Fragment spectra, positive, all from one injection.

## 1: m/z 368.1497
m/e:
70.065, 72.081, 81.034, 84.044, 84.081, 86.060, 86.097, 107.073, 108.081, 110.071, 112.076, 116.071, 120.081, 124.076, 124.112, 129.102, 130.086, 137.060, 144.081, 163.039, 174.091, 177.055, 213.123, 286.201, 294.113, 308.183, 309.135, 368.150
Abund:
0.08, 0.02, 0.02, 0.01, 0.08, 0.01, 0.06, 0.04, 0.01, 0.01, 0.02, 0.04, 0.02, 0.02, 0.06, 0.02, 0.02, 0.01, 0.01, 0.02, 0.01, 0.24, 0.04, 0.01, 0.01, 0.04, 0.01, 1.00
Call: Fragments with one fitting formula: 130.086 C6H12NO2+, 129.102 C6H13N2O+, 124.112 C8H14N+, 124.076 C7H10NO+, 120.081 C8H10N+, 116.071 C5H10NO2+, 112.076 C6H10NO+, 110.071 C5H8N3+, 86.097 C5H12N+, 84.081 C5H10N+, 81.034 C5H5O+, 72.081 C4H10N+, 70.065 C4H8N+. Possible markers: 86.097 (leucine or isoleucine immonium), 84.081 (lysine or pipecolate immonium), 70.065 (proline immonium). Retention time: 2.7 min.

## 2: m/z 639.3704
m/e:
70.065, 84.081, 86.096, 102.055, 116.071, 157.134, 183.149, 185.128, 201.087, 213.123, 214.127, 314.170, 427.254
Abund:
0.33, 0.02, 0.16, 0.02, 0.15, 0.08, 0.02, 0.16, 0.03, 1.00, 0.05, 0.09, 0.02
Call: Best ion formula, uncertain: C30H51N6O9+. Class: Polypeptides. Estimated probability 0.89. Retention time: 2.7 min.
Assigned peaks: 314.170 C14H24N3O5+; 213.123 C10H17N2O3+; 185.128 C9H17N2O2+; 157.134 C8H17N2O+; 116.071 C5H10NO2+; 86.096 C5H12N+; 70.065 C4H8N+

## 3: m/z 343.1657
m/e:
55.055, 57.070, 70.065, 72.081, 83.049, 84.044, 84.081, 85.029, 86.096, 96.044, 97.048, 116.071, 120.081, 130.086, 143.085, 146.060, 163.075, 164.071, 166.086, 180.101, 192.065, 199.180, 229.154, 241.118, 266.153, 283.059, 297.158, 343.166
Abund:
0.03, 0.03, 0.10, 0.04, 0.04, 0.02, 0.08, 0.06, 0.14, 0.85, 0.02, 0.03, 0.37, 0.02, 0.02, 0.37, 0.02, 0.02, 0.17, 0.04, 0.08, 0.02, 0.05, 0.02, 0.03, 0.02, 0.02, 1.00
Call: Tentative formulas, best first: C19H23N2O4+ (score 0.85, explains 97%). The first would be C19H22N2O4 as [M+H]+. If C19H23N2O4+: peaks explained: 192.065 C10H10NO3+, 180.101 C10H14NO2+, 166.086 C9H12NO2+, 146.060 C9H8NO+, 120.081 C8H10N+, 96.044 C5H6NO+, 86.096 C5H12N+, 85.029 C4H5O2+, 84.081 C5H10N+, 83.049 C5H7O+, 72.081 C4H10N+, 70.065 C4H8N+. Retention time: 2.7 min.

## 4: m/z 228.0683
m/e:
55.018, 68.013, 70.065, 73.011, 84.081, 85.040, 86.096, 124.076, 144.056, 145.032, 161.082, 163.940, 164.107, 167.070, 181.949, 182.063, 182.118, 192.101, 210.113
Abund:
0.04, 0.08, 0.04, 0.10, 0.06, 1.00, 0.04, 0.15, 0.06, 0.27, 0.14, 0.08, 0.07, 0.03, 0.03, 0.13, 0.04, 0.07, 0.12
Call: Best ion formula, uncertain: C10H14NO3S+. The call may need more than this one scan. Retention time: 2.8 min.

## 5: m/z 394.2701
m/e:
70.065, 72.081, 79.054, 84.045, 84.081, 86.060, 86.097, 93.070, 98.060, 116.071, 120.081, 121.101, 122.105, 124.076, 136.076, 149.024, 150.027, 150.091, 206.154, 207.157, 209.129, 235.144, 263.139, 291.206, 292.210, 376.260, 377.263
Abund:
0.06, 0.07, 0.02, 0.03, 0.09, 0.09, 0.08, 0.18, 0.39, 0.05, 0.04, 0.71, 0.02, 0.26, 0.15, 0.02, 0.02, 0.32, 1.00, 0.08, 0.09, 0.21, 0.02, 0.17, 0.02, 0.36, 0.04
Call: Best ion formula, uncertain: C21H36N3O4+. Estimated probability 0.80. Retention time: 2.8 min.
Assigned peaks: 376.260 C21H34N3O3+ loss of H2O; 291.206 C17H27N2O2+; 235.144 C13H19N2O2+; 209.129 C11H17N2O2+; 206.154 C13H20NO+; 150.091 C9H12NO+; 136.076 C8H10NO+; 124.076 C7H10NO+; 121.101 C9H13+; 116.071 C5H10NO2+; 98.060 C5H8NO+; 93.070 C7H9+; 86.097 C5H12N+; 86.060 C4H8NO+; 84.081 C5H10N+; 72.081 C4H10N+; 70.065 C4H8N+

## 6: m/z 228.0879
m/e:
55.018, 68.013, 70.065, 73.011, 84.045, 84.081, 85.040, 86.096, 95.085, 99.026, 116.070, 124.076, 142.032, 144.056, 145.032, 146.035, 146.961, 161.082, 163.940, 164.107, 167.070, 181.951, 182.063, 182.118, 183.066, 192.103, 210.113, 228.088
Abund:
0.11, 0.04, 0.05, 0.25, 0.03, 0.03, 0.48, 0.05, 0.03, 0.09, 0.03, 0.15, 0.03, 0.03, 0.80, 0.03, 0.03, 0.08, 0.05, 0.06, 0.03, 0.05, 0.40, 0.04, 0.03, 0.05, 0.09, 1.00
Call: Fragments with one fitting formula: 164.107 C10H14NO+, 124.076 C7H10NO+, 86.096 C5H12N+, 85.040 C3H5N2O+, 70.065 C4H8N+, 68.013 C3H2NO+, 55.018 C3H3O+. Retention time: 2.8 min.

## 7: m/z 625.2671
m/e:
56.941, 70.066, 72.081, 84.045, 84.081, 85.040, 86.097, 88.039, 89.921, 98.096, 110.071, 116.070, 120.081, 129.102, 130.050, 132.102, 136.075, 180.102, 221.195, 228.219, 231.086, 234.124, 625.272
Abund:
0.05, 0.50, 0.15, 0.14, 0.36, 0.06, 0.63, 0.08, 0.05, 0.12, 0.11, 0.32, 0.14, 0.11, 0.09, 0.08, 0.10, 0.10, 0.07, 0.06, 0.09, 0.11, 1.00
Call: Fragments with one fitting formula: 132.102 C6H14NO2+, 130.050 C5H8NO3+, 129.102 C6H13N2O+, 120.081 C8H10N+, 116.070 C5H10NO2+, 98.096 C6H12N+, 88.039 C3H6NO2+, 86.097 C5H12N+, 85.040 C3H5N2O+, 84.081 C5H10N+, 84.045 C4H6NO+, 72.081 C4H10N+, 70.066 C4H8N+. Possible markers: 120.081 (phenylalanine immonium), 86.097 (leucine or isoleucine immonium), 84.081 (lysine or pipecolate immonium). Tentative formulas, best first: C23H41N6O14+ (score 0.08, explains 97%). Retention time: 2.8 min.

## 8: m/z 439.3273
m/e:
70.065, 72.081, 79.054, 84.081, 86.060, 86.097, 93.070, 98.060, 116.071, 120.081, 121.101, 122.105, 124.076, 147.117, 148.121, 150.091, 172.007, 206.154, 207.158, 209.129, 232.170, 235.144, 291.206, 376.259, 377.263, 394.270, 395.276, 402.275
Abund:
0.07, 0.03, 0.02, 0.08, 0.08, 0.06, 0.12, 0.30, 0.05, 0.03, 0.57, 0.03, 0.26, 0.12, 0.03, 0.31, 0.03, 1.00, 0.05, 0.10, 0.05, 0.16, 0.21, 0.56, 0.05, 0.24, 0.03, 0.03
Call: Neutral losses: C2H7N to 394.270. Fragments with one fitting formula: 150.091 C9H12NO+, 147.117 C11H15+, 124.076 C7H10NO+, 121.101 C9H13+, 98.060 C5H8NO+, 93.070 C7H9+, 86.097 C5H12N+, 86.060 C4H8NO+, 84.081 C5H10N+, 70.065 C4H8N+. Tentative formulas, best first: C23H43N4O4+ (score 0.34, explains 97%). Retention time: 2.8 min.

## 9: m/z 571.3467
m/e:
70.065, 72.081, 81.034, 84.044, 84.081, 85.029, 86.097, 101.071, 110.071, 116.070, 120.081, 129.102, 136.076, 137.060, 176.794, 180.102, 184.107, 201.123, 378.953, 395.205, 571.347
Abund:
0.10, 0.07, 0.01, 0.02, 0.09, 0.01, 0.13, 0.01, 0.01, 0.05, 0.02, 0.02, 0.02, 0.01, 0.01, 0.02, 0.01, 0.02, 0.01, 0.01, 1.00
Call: Best ion formula, uncertain: C26H47N6O8+. The call may need more than this one scan. Estimated probability 0.57. Retention time: 2.8 min.
Assigned peaks: 571.347 C26H47N6O8+ precursor; 201.123 C9H17N2O3+; 180.102 C10H14NO2+; 137.060 C8H9O2+; 136.076 C8H10NO+; 129.102 C6H13N2O+; 120.081 C8H10N+; 116.070 C5H10NO2+; 110.071 C5H8N3+; 101.071 C4H9N2O+; 86.097 C5H12N+; 85.029 C4H5O2+; 84.081 C5H10N+; 84.044 C4H6NO+; 81.034 C5H5O+; 72.081 C4H10N+; 70.065 C4H8N+
Structure candidates for C26H46N6O8 [M+H]+, most likely first: 0.11 CC(C)C(N)C(=O)NC(C(=O)NC(CCC(=O)O)C(=O)N1CCCC1C(=O)NC(CCCCN)C(=O)O)C(C)C (in silico); 0.89 other

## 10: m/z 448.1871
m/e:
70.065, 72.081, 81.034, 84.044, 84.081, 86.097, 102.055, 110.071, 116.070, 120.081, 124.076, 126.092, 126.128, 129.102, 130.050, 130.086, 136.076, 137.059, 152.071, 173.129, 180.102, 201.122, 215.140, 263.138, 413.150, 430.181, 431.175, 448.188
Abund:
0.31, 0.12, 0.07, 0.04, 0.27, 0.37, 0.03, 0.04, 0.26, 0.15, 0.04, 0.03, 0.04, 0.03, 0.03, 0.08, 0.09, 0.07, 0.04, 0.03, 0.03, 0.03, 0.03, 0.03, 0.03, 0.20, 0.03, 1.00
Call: Fragments with one fitting formula: 173.129 C8H17N2O2+, 152.071 C8H10NO2+, 136.076 C8H10NO+, 130.050 C5H8NO3+, 126.128 C8H16N+, 126.092 C7H12NO+, 124.076 C7H10NO+, 120.081 C8H10N+, 116.070 C5H10NO2+, 102.055 C4H8NO2+, 86.097 C5H12N+, 84.081 C5H10N+, 84.044 C4H6NO+, 81.034 C5H5O+, 72.081 C4H10N+, 70.065 C4H8N+. Possible markers: 136.076 (tyrosine immonium), 120.081 (phenylalanine immonium), 86.097 (leucine or isoleucine immonium). Tentative formulas, best first: C25H26N3O5+ (score 0.27, explains 93%). Retention time: 2.8 min.

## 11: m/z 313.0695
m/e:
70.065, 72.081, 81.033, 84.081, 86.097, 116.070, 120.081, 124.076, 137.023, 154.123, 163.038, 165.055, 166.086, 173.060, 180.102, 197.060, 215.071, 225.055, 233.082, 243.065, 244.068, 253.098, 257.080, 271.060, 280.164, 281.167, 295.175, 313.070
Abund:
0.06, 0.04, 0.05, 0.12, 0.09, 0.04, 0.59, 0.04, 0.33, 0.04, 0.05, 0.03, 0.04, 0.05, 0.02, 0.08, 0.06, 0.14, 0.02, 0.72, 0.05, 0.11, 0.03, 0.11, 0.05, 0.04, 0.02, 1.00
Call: Neutral losses: C2H2O to 271.060. Tentative formulas, best first: C9H17N2O8S+ (score 0.57, explains 84%); C12H14ClN4O4+ (score 0.09, explains 85%). If C9H17N2O8S+: main product ions: 271.060 C7H15N2O7S+, 257.080 C7H17N2O6S+, 243.065 C6H15N2O6S+, 225.055 C6H13N2O5S+, 197.060 C5H13N2O4S+, 166.086 C9H12NO2+, 165.055 C9H9O3+, 163.038 C9H7O3+, 154.123 C9H16NO+, 137.023 C7H5O3+, 124.076 C7H10NO+, 120.081 C8H10N+, 116.070 C5H10NO2+, 86.097 C5H12N+, 84.081 C5H10N+, 81.033 C5H5O+, 72.081 C4H10N+, 70.065 C4H8N+. Retention time: 2.8 min.

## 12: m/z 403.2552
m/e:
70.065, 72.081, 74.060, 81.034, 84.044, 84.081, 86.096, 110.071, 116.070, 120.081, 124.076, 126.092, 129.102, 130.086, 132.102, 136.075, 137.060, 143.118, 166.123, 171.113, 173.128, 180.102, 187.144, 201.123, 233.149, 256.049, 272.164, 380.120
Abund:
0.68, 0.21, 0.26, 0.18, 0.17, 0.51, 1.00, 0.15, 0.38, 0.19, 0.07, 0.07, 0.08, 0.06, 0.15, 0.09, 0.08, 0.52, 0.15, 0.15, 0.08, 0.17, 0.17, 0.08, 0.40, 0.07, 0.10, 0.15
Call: C18H35N4O6+; most likely C18H34N4O6 as [M+H]+. No structure assigned. Estimated probability 0.83. Retention time: 2.9 min.
Assigned peaks: 272.164 C17H22NO2+; 233.149 C10H21N2O4+; 201.123 C9H17N2O3+; 187.144 C9H19N2O2+; 180.102 C10H14NO2+; 173.128 C8H17N2O2+; 171.113 C8H15N2O2+; 166.123 C10H16NO+; 143.118 C7H15N2O+; 137.060 C8H9O2+; 136.075 C8H10NO+; 132.102 C6H14NO2+; 130.086 C6H12NO2+; 129.102 C6H13N2O+; 126.092 C7H12NO+; 124.076 C7H10NO+; 120.081 C8H10N+; 116.070 C5H10NO2+; 110.071 C5H8N3+; 86.096 C5H12N+; 84.081 C5H10N+; 84.044 C4H6NO+; 81.034 C5H5O+; 74.060 C3H8NO+; 72.081 C4H10N+; 70.065 C4H8N+

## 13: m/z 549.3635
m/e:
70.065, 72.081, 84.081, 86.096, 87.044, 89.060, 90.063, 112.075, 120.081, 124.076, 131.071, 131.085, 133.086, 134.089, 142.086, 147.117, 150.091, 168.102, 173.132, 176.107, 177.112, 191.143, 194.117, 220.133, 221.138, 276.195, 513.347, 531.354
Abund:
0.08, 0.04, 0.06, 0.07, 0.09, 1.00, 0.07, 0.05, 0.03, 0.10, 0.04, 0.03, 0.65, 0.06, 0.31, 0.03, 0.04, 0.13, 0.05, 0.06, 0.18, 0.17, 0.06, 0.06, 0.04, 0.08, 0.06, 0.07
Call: Tentative formulas, best first: C29H49N4O6+ (score 0.59, explains 90%). The first would be C29H48N4O6 as [M+H]+. If C29H49N4O6+: peaks explained: 531.354 C29H47N4O5+, 276.195 C17H26NO2+, 220.133 C13H18NO2+, 194.117 C11H16NO2+, 191.143 C13H19O+, 176.107 C11H14NO+, 173.132 C13H17+, 168.102 C9H14NO2+, 142.086 C7H12NO2+, 131.071 C6H11O3+, 124.076 C7H10NO+, 112.075 C6H10NO+, 87.044 C4H7O2+, 86.096 C5H12N+, 84.081 C5H10N+, 72.081 C4H10N+, 70.065 C4H8N+. Retention time: 2.9 min.

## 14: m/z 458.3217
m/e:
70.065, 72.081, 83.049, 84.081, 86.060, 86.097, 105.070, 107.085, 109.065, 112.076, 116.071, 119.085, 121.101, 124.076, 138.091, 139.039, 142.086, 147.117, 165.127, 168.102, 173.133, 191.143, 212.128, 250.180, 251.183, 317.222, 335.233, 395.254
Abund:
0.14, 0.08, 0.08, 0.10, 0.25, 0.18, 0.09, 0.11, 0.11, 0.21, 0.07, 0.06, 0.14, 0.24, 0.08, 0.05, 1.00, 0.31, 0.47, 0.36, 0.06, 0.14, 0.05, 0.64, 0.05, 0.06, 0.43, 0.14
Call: Best ion formula, uncertain: C23H44N3O6+. Estimated probability 0.53. Retention time: 2.9 min.
Assigned peaks: 395.254 C21H35N2O5+ loss of C2H9NO; 250.180 C15H24NO2+; 212.128 C11H18NO3+; 191.143 C13H19O+; 173.133 C13H17+; 168.102 C9H14NO2+; 165.127 C11H17O+; 147.117 C11H15+; 142.086 C7H12NO2+; 139.039 C7H7O3+; 138.091 C8H12NO+; 124.076 C7H10NO+; 121.101 C9H13+; 119.085 C9H11+; 116.071 C5H10NO2+; 112.076 C6H10NO+; 109.065 C7H9O+; 107.085 C8H11+; 105.070 C8H9+; 86.097 C5H12N+; 86.060 C4H8NO+; 84.081 C5H10N+; 83.049 C5H7O+; 72.081 C4H10N+; 70.065 C4H8N+

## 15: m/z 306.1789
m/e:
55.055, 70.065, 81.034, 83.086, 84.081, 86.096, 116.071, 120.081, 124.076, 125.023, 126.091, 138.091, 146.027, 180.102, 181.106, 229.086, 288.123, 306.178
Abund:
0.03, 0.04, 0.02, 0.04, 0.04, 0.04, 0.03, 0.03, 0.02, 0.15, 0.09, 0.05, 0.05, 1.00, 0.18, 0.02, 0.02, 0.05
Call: Fragments with one fitting formula: 126.091 C7H12NO+, 125.023 C6H5O3+. Tentative formulas, best first: C14H25N3NaO3+ (score 0.09, explains 78%). Retention time: 2.9 min.

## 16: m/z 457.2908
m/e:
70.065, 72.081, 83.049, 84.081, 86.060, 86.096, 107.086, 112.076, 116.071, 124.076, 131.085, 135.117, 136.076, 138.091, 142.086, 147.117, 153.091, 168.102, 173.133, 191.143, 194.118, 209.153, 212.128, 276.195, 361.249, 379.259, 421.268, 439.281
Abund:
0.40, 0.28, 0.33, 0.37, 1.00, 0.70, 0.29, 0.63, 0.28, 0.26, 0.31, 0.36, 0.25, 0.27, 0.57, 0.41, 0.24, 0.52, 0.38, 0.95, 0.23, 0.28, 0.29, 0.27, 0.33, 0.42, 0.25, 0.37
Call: C23H41N2O7+; most likely C23H40N2O7 as [M+H]+. No structure assigned. Estimated probability 0.72. Retention time: 2.9 min.
Assigned peaks: 439.281 C23H39N2O6+ loss of H2O; 421.268 C23H37N2O5+ loss of 2 H2O; 379.259 C21H35N2O4+ loss of C2H6O3; 361.249 C21H33N2O3+ loss of C2H8O4; 276.195 C17H26NO2+; 212.128 C11H18NO3+; 209.153 C13H21O2+; 194.118 C11H16NO2+; 191.143 C13H19O+; 173.133 C13H17+; 168.102 C9H14NO2+; 153.091 C9H13O2+; 147.117 C11H15+; 142.086 C7H12NO2+; 138.091 C8H12NO+; 136.076 C8H10NO+; 135.117 C10H15+; 131.085 C10H11+; 124.076 C7H10NO+; 116.071 C5H10NO2+; 112.076 C6H10NO+; 107.086 C8H11+; 86.096 C5H12N+; 86.060 C4H8NO+; 84.081 C5H10N+; 83.049 C5H7O+; 72.081 C4H10N+; 70.065 C4H8N+

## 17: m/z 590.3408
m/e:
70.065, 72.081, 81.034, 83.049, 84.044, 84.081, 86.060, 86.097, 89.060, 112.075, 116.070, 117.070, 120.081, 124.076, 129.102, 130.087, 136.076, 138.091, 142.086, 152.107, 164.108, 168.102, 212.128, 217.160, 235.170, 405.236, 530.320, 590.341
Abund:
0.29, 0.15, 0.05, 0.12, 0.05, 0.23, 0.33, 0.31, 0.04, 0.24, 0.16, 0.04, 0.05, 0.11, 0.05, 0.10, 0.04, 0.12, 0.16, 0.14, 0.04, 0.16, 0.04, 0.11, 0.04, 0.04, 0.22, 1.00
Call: Neutral losses: C2H4O2 to 530.320. Fragments with one fitting formula: 152.107 C9H14NO+, 136.076 C8H10NO+, 130.087 C6H12NO2+, 129.102 C6H13N2O+, 124.076 C7H10NO+, 120.081 C8H10N+, 117.070 C9H9+, 116.070 C5H10NO2+, 89.060 C4H9O2+, 86.097 C5H12N+, 86.060 C4H8NO+, 84.081 C5H10N+, 84.044 C4H6NO+, 83.049 C5H7O+, 81.034 C5H5O+, 72.081 C4H10N+, 70.065 C4H8N+. Possible markers: 120.081 (phenylalanine immonium), 86.097 (leucine or isoleucine immonium), 84.081 (lysine or pipecolate immonium). Retention time: 2.9 min.

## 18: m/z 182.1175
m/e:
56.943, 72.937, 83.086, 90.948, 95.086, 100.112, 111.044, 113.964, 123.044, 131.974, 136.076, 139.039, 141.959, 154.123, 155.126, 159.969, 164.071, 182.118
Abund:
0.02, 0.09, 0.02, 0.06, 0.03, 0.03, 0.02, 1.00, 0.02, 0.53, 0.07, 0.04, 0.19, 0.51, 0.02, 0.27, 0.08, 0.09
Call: Best ion formula, uncertain: C10H16NO2+. The call may need more than this one scan. Much of the strong signal is not assigned to this ion. Retention time: 2.9 min.

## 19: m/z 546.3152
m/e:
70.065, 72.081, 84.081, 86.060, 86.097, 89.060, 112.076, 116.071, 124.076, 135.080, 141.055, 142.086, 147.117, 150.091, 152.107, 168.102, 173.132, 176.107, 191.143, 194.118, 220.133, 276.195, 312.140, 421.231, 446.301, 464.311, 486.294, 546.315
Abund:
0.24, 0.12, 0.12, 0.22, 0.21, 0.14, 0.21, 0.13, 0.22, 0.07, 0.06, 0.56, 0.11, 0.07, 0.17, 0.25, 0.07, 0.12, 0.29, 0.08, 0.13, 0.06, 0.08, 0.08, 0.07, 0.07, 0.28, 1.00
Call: Neutral losses: C2H4O2 to 486.294. Fragments with one fitting formula: 173.132 C13H17+, 152.107 C9H14NO+, 150.091 C9H12NO+, 147.117 C11H15+, 142.086 C7H12NO2+, 141.055 C7H9O3+, 135.080 C9H11O+, 124.076 C7H10NO+, 116.071 C5H10NO2+, 112.076 C6H10NO+, 89.060 C4H9O2+, 86.097 C5H12N+, 86.060 C4H8NO+, 84.081 C5H10N+, 72.081 C4H10N+, 70.065 C4H8N+. Possible markers: 89.060 (polyethylene glycol unit), 86.097 (leucine or isoleucine immonium), 84.081 (lysine or pipecolate immonium). Retention time: 2.9 min.

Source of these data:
Species: Homo sapiens
MS platform: Q Exactive
Preparation in this study: Fecal samples (200 mg in 1 ml) extracted and analysed by C18 reversed-phase UHPLC on a Thermo Q Exactive in positive mode.
Run details: method: C18 RP UHPLC positive, Q Exactive; material: stool; treatment: stored dry (no buffer)
Dataset: Neurogerm Core buffer-stored samples.
